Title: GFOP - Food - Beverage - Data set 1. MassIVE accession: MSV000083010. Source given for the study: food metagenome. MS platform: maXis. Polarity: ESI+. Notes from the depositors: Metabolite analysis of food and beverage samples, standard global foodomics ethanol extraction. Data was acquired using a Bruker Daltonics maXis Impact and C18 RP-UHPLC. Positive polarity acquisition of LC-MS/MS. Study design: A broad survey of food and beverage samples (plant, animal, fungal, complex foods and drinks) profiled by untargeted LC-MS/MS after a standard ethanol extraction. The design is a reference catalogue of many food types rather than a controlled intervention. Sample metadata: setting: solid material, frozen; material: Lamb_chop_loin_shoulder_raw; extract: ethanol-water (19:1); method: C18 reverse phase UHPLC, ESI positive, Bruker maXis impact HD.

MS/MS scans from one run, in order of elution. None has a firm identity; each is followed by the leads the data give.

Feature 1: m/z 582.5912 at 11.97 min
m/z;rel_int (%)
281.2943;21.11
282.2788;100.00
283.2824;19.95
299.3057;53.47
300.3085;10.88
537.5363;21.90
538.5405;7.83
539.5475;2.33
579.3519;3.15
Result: [M+NH4]+ of C36H72N2O2; probably N-[2-(hexadecanoylamino)ethyl]octadecanamide, CCCCCCCCCCCCCCCCCC(=O)NCCNC(=O)CCCCCCCCCCCCCCC or a near isomer.
Ranked candidates for C36H72N2O2 [M+NH4]+: N-[2-(hexadecanoylamino)ethyl]octadecanamide, CCCCCCCCCCCCCCCCCC(=O)NCCNC(=O)CCCCCCCCCCCCCCC 71% | none of these 29%

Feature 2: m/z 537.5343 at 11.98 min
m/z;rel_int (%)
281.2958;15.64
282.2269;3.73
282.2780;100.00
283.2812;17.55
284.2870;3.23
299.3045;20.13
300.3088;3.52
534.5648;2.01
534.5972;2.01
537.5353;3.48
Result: [M+H]+ of C34H68N2O2; a weak lead is N-[2-(hexadecanoylamino)ethyl]hexadecanamide, CCCCCCCCCCCCCCCC(=O)NCCNC(=O)CCCCCCCCCCCCCCC or something close to it. Likely class: Fatty Acyls.
Ranked candidates for C34H68N2O2 [M+H]+: N-[2-(hexadecanoylamino)ethyl]hexadecanamide, CCCCCCCCCCCCCCCC(=O)NCCNC(=O)CCCCCCCCCCCCCCC 68% | none of these 32%

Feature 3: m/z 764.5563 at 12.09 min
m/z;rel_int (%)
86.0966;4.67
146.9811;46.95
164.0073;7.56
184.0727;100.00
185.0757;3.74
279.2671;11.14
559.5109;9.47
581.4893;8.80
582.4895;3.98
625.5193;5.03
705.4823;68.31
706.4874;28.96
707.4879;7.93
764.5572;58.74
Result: Precursor loses C3H9N to 705.4823. Ion formula probably C42H80NNaO7P+.

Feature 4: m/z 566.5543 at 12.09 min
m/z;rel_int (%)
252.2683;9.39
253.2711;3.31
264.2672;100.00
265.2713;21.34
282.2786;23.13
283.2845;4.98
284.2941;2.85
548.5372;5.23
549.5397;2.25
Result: A weak lead: Cer 36:1;O2, C36H71NO3, [M+H]+.

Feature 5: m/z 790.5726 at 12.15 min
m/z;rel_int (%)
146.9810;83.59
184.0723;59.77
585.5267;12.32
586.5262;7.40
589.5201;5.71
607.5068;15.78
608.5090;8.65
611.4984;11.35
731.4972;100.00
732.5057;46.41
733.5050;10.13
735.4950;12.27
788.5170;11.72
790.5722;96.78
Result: Precursor loses C3H9N to 731.4972. C44H82NNaO7P+; most likely C44H82NO7P as [M+Na]+. No structure assigned. Likely class: Glycerophospholipids.

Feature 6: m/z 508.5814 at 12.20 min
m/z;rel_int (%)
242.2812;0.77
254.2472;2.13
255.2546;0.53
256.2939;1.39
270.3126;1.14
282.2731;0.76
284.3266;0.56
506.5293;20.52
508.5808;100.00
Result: Ion formula probably C35H74N+.

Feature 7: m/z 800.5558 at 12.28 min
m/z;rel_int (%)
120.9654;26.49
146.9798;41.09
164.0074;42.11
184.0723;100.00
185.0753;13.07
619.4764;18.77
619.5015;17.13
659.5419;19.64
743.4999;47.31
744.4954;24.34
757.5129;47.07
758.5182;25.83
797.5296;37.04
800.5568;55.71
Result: Precursor loses C4H8 to 744.4954. Ion formula probably C45H80NNaO7P+.

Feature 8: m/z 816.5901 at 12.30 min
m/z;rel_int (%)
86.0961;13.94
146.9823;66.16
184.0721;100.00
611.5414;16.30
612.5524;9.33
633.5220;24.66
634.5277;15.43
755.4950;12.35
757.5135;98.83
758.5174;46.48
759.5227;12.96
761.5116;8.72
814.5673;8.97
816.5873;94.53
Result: Precursor loses C3H9N to 757.5135. Ion formula probably C46H84NNaO7P+. Likely class: Glycerophospholipids.

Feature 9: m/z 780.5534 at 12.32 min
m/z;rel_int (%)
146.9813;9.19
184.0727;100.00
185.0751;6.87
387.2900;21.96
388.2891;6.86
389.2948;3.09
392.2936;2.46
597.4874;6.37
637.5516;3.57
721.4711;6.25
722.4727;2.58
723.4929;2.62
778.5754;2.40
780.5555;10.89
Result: Ion formula probably C42H80NNaO8P+. Likely class: Glycerophospholipids.

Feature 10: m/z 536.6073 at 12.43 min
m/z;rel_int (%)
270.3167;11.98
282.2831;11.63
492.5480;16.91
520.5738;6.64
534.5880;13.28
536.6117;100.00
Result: Reads as inorganic or metal-containing ion.

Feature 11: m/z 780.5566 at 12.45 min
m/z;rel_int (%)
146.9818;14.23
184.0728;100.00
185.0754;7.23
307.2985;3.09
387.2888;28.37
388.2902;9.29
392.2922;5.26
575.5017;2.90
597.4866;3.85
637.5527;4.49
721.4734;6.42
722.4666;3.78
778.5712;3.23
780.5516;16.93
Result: Ion formula probably C42H80NNaO8P+.

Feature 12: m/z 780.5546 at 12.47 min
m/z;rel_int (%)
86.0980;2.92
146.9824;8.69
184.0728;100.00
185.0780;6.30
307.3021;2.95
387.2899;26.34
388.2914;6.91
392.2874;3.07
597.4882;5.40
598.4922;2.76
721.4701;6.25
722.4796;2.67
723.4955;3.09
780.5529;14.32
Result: Ion formula probably C42H80NNaO8P+. Likely class: Glycerophospholipids.

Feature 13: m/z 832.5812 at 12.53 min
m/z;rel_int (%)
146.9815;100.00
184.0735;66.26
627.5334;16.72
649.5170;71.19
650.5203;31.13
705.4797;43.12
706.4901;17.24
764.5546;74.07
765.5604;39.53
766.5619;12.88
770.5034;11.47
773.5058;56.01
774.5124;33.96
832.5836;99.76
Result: Precursor loses C3H9N to 773.5058. C46H84NNaO8P+; most likely C46H84NO8P as [M+Na]+. No structure assigned. Likely class: Glycerophospholipids.

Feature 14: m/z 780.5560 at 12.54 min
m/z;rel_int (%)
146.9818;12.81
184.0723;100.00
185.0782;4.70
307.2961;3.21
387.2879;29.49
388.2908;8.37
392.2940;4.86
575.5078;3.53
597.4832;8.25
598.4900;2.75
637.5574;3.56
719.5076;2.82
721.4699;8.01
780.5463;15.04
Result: Ion formula probably C42H80NNaO8P+. Likely class: Glycerophospholipids.

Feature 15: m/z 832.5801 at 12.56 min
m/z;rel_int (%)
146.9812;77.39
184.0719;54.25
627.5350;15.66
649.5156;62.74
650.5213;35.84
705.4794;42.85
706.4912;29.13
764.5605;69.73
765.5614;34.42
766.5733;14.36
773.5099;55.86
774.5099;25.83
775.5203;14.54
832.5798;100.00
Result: C46H84NNaO8P+; most likely C46H84NO8P as [M+Na]+. No structure assigned. Likely class: Glycerophospholipids.
